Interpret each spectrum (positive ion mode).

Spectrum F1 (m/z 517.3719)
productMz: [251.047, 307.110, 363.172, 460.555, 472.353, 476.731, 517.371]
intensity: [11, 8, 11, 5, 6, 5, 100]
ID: The ion is C26H54NaO8+. Another ion of the same compound would help confirm this. Observed at 6.8 min.

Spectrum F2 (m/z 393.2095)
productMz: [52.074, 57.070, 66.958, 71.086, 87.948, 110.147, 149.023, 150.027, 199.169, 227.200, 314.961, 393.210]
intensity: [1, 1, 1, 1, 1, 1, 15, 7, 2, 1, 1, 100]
ion: [null, "C4H9+", null, "C5H11+", null, null, "C8H5O3+", null, "C12H23O2+", "C14H27O2+", null, "C16H34NaO9+ precursor"]
ID: Likely Octaethylene glycol, OCCOCCOCCOCCOCCOCCOCCOCCO (C16H34O9, [M+Na]+). Class: Organooxygen compounds. Another ion of the same compound would help confirm this. Observed at 6.8 min.

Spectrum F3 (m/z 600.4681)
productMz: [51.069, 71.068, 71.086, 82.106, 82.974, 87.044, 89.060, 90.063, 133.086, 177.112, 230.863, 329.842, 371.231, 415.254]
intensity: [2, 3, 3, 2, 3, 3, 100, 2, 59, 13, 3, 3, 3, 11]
ion: [null, null, null, null, null, null, "C4H9O2+", null, "C6H13O3+", "C8H17O4+", null, null, null, "C18H39O10+"]
ID: Likely Polidocanol, CCCCCCCCCCCCOCCOCCOCCOCCOCCOCCOCCOCCOCCO or a close isomer (C30H62O10, [M+NH4]+). Observed at 6.8 min.
Candidates for C30H62O10 [M+NH4]+, with the chance of each: 0.85 Polidocanol, CCCCCCCCCCCCOCCOCCOCCOCCOCCOCCOCCOCCOCCO; 0.15 other

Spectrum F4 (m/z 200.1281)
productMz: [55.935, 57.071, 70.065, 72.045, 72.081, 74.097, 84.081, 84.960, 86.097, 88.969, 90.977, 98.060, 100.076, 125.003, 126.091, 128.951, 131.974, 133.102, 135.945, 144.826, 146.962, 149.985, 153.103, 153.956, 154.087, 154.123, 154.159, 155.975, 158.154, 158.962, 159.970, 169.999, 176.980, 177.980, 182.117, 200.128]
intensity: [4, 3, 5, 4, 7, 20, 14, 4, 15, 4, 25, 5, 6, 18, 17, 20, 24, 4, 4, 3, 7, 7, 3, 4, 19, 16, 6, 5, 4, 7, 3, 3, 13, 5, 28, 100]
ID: The ion is C10H18NO3+. Observed at 6.8 min.

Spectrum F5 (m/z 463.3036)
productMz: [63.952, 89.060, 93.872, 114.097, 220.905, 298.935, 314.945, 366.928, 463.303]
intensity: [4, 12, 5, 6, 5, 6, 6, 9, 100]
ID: The ion is C25H44NaO6+. Another ion of the same compound would help confirm this. Observed at 6.8 min.

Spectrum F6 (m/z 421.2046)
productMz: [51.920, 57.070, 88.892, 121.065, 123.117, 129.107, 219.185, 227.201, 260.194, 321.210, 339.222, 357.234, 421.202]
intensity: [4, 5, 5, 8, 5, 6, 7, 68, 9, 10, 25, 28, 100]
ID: Best ion formula, uncertain: C17H34NaO10+. Another ion of the same compound would help confirm this. Observed at 6.8 min.

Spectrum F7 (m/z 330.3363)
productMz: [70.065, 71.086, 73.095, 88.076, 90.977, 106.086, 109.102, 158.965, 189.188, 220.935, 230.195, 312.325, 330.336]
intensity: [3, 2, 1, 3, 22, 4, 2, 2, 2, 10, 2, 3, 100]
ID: The ion is C20H44NO2+. Observed at 6.8 min.

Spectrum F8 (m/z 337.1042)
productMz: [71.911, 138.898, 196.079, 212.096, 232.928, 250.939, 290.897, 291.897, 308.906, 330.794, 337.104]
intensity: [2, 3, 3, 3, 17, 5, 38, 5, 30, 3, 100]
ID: Best ion formula, uncertain: C18H18NaO5+. Another ion of the same compound would help confirm this. Observed at 6.7 min.

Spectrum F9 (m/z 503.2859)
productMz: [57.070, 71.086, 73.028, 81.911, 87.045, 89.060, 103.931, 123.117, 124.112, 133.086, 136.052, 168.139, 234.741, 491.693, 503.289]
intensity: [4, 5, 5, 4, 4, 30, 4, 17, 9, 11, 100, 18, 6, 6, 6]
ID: Low-mass fragments fit 168.139 C10H18NO+, 133.086 C6H13O3+, 124.112 C8H14N+, 123.117 C9H15+, 89.060 C4H9O2+. Possible markers: 89.060 (polyethylene glycol unit). Tentative formulas, best first: C26H39N4O6+ (score 0.10, explains 82%). Observed at 6.8 min.

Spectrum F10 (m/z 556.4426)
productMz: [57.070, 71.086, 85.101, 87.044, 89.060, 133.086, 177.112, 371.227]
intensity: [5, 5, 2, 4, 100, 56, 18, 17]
ion: ["C4H9+", "C5H11+", null, "C4H7O2+", "C4H9O2+", "C6H13O3+", "C8H17O4+", "C16H35O9+"]
ID: Tentatively Octaethylene glycol monododecyl ether, CCCCCCCCCCCCOCCOCCOCCOCCOCCOCCOCCOCCO or a related isomer (C28H58O9, [M+NH4]+). Observed at 6.8 min.
Candidates for C28H58O9 [M+NH4]+, with the chance of each: 0.41 Octaethylene glycol monododecyl ether, CCCCCCCCCCCCOCCOCCOCCOCCOCCOCCOCCOCCO; 0.59 other

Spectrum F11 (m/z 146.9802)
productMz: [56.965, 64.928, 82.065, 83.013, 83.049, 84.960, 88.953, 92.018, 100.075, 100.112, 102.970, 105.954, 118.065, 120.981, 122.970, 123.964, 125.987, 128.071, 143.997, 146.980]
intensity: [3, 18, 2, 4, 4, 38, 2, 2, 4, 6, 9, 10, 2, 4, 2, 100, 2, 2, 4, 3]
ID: Likely inorganic or metal-containing ion. Observed at 6.8 min.

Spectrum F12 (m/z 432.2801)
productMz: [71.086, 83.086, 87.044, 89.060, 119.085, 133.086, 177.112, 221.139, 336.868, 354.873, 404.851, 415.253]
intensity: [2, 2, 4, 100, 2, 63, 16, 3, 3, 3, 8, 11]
ion: [null, null, null, "C4H9O2+", null, "C6H13O3+", "C8H17O4+", null, null, null, null, "C18H39O10+ loss of NH3"]
ID: Likely Nonaethylene glycol, OCCOCCOCCOCCOCCOCCOCCOCCOCCO (C18H38O10, [M+NH4]+). Observed at 6.8 min.
Candidates for C18H38O10 [M+NH4]+, with the chance of each: 0.87 Nonaethylene glycol, OCCOCCOCCOCCOCCOCCOCCOCCOCCO; 0.13 other

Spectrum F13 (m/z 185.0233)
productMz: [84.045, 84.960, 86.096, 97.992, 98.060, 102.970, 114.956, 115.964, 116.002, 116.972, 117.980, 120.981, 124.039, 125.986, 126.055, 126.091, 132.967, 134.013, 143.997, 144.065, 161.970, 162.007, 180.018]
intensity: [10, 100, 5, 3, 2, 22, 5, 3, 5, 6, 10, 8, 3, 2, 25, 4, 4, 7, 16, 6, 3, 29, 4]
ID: Probably not a sample metabolite as such: calcium adduct ion, CaC5H9N2O3+. Observed at 6.7 min.

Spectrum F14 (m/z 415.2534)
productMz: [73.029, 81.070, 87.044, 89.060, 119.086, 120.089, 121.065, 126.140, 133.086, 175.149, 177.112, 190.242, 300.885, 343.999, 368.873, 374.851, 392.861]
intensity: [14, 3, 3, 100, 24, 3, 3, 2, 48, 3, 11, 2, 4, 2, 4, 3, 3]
ion: ["C3H5O2+", null, null, "C4H9O2+", "C9H11+", null, null, null, "C6H13O3+", null, "C8H17O4+", null, null, null, null, null, null]
ID: Likely Nonaethylene glycol, OCCOCCOCCOCCOCCOCCOCCOCCOCCO (C18H38O10, [M+H]+). Observed at 6.8 min.
Candidates for C18H38O10 [M+H]+, with the chance of each: 0.88 Nonaethylene glycol, OCCOCCOCCOCCOCCOCCOCCOCCOCCO; 0.12 other

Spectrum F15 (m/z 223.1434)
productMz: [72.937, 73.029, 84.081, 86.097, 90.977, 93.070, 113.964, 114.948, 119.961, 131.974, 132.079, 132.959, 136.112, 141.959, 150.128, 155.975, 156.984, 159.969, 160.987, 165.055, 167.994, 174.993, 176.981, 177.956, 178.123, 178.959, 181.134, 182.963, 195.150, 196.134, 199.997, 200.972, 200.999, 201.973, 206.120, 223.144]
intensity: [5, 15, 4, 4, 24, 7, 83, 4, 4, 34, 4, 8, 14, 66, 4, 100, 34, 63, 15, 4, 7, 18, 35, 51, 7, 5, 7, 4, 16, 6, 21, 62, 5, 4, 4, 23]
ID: Mass differences fit CO to 195.150. Low-mass fragments fit 136.112 C9H14N+, 93.070 C7H9+, 73.029 C3H5O2+. Observed at 6.7 min.

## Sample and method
MS platform: Q Exactive
Study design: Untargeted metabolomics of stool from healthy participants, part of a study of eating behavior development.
Method: C18 RP-UHPLC, Q Exactive, positive mode
Run type: blank
Title: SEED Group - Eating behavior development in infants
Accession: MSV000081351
